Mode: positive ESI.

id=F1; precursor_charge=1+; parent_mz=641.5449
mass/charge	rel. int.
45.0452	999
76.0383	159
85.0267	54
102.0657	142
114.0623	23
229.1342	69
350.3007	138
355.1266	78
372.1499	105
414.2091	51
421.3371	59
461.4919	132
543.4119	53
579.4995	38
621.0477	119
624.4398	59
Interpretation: Small ions: 102.0657 C3H8N3O+, 76.0383 C2H6NO2+. No confident formula. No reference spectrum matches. Observed at 87 s.

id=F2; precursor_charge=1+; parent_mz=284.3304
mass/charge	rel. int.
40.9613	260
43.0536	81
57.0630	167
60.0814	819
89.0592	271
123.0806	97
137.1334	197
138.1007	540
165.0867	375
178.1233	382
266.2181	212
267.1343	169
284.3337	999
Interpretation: Small ions: 60.0814 C3H10N+, 43.0536 C3H7+. No confident formula. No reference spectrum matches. Observed at 89 s.

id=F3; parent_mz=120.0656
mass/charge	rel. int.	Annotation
58.0652	999	C3H8N+
65.0397	154
91.0558	32
92.0474	23
94.0387	53
Interpretation: Ion formula probably C4H10NO3+. Class: Carboxylic acids and derivatives. Confidence 0.73. Observed at 194 s.

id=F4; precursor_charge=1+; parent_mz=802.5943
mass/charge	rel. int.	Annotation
45.0455	23
86.0961	28
184.0725	596	C5H15NO4P+
185.0775	47
352.9283	27
742.4733	20
784.5829	999	C44H83NO8P+
785.5905	236	C44H84NO8P+•
802.5921	91	C44H85NO9P+ precursor
Interpretation: Ion C44H85NO9P+, likely [M+H]+ of C44H84NO9P; structure open. Class: Glycerophospholipids. Confidence 0.80. Observed at 273 s.

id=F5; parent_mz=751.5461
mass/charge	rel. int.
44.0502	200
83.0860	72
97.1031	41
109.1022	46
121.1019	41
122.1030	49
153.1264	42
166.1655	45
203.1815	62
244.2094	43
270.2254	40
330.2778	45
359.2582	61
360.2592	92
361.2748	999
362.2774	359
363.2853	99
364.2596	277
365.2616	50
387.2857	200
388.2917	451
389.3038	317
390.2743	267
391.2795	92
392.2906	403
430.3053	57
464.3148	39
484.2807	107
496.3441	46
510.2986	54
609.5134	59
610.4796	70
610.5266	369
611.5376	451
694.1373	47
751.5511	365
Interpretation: Probably PE O-38:6, C43H76NO7P, as [M+H]+. What was isolated is the M+1 isotope of that ion. Confidence 0.85. Observed at 299 s.

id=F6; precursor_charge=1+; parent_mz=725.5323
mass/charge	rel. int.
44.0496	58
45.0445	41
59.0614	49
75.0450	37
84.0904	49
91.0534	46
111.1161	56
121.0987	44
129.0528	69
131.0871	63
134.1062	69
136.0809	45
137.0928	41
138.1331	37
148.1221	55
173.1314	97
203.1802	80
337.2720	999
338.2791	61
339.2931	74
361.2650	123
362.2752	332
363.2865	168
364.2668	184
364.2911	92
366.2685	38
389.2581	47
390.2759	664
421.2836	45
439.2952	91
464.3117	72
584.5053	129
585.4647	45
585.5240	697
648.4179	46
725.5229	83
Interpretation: A weak lead: PE O-36:5, C41H74NO7P, [M+H]+. What was isolated is the M+1 isotope of that ion. Confidence 0.58. Observed at 304 s.

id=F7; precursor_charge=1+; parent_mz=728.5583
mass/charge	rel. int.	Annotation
44.0503	293	C2H6N+
59.0610	65
83.0476	52
155.1063	38
249.2541	21
250.1301	39
263.2375	70	C18H31O+
289.2847	41
294.2442	29
306.2845	28
332.2813	41
337.2738	999	C21H37O3+
338.2748	263
339.2813	30
357.1408	29
392.2913	271	C20H43NO4P+
393.2922	94
460.2885	77
534.2034	21
587.5344	416
588.5411	79
675.3678	36
693.2150	49
710.5523	29
728.5507	186	C41H79NO7P+ precursor
Interpretation: Ion C41H79NO7P+, likely [M+H]+ of C41H78NO7P; structure open. Class: Glycerophospholipids. Confidence 0.98. Observed at 307 s.

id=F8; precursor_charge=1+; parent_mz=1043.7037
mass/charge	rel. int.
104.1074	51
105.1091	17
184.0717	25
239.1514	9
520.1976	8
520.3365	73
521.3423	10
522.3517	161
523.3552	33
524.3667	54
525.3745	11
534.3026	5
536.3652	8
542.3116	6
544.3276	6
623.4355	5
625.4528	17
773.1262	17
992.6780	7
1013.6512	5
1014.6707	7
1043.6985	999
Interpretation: Ion formula C52H105N2O14P2+; adduct and structure open. Observed at 369 s.

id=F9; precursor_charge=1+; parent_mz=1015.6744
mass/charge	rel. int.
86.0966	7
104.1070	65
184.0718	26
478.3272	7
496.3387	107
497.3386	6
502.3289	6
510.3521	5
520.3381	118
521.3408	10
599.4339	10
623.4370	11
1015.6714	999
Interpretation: Small ions: 104.1070 C5H14NO+, 86.0966 C5H12N+. No confident formula. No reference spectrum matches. Observed at 370 s.

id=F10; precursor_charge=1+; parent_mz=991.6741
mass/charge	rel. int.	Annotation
104.1072	47	C5H14NO+
184.0721	29	C5H15NO4P+
478.3271	10	C24H49NO6P+
496.3385	220
497.3421	17
510.3538	6
599.4370	21
991.6724	999	C48H101N2O14P2+ precursor
Interpretation: Ion formula probably C48H101N2O14P2+. Class: Glycerophospholipids. Confidence 0.82. Observed at 372 s.

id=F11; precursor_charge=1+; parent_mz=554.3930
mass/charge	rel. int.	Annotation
45.0452	20
104.1070	215	C5H14NO+
184.0725	180	C5H15NO4P+
478.3316	55
496.3387	999	C24H51NO7P+
497.3420	136
Interpretation: Ion C26H57N3O7P+, likely [M+NH4]+ of C26H53N2O7P; structure open. Confidence 0.70. Observed at 375 s.

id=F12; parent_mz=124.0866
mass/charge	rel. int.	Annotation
42.0342	960	C2H4N+
53.0418	35
55.0552	31
66.0324	51
67.0532	57	C5H7+
77.0395	38
79.0552	22
80.0563	46
83.0609	814	C4H7N2+
83.0942	23
106.0643	73
107.0587	147
124.0867	999	C6H10N3+ precursor
Interpretation: Ion formula probably C6H10N3+. May be an in-source fragment. Confidence 0.89. Observed at 384 s.

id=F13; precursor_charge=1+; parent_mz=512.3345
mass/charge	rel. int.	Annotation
45.0348	46
45.0460	60
59.0602	70
76.0760	36	C3H10NO+
89.0583	109
104.1071	755	C5H14NO+
124.9988	17
133.0836	43
134.9961	40
163.0099	23
177.1121	16
178.1153	43
181.0255	18
184.0470	18
184.0728	498	C5H15NO4P+
227.1984	28
240.1542	15
283.2515	19
312.3248	24
327.1940	32	C14H32O6P+
494.3229	120	C24H49NO7P+
495.3332	43
512.3334	999	C24H51NO8P+ precursor
Interpretation: A weak lead: LPC 16:0;O, C24H50NO8P, [M+H]+. Confidence 0.94. Observed at 405 s.

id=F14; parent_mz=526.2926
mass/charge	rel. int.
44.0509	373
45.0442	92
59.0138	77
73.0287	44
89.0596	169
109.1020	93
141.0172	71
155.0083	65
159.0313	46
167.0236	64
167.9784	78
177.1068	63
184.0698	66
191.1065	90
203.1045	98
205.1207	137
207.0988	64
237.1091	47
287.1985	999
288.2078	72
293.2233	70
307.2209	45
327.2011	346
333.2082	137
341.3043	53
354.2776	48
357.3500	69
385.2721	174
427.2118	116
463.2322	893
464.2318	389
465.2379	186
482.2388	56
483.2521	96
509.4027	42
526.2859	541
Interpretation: Mass differences fit C2H8NO4P to 385.2721. Small ions: 89.0596 C4H9O2+. No confident formula. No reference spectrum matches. Observed at 408 s.

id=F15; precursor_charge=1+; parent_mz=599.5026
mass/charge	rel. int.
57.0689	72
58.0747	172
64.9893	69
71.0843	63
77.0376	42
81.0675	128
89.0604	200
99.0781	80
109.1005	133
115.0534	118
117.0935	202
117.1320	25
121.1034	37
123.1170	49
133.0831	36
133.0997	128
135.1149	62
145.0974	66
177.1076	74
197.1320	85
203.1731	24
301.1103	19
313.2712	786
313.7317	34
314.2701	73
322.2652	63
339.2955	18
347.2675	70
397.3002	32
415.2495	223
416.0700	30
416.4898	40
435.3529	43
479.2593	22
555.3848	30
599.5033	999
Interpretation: Small ions: 123.1170 C9H15+, 115.0534 C9H7+, 109.1005 C8H13+, 89.0604 C4H9O2+, 77.0376 C6H5+, 57.0689 C4H9+. No confident formula. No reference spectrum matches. Observed at 426 s.

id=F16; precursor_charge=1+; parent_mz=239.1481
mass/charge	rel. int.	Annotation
45.0336	999	C2H5O+
87.0441	106	C4H7O2+
89.0587	682	C4H9O2+
133.0838	77
Interpretation: Likely pentaethylene glycol, OCCOCCOCCOCCOCCO or a close isomer (C10H22O6, [M+H]+). Class: Organooxygen compounds. Confidence 0.80. Observed at 460 s.
Structure candidates for C10H22O6 [M+H]+, most likely first: pentaethylene glycol, OCCOCCOCCOCCOCCO: 33%; not listed: 67%

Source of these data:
Organism: Homo sapiens
Instrument: 6545 Q-TOF LC/MS
Title: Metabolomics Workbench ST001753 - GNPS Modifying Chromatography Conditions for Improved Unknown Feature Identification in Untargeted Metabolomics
